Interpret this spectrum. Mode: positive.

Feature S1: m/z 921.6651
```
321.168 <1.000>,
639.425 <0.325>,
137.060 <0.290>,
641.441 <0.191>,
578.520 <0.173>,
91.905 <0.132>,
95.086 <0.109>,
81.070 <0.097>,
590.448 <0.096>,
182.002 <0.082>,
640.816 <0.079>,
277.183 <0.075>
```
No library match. No formula scored well. By mass alone: 95.086 C7H11+, 81.070 C6H9+. Elutes at 12.4 min.

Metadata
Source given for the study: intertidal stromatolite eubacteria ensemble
Instrument: Q Exactive
Preparation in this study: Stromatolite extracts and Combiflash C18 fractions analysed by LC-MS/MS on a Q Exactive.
Setting: intertidal pool
Project: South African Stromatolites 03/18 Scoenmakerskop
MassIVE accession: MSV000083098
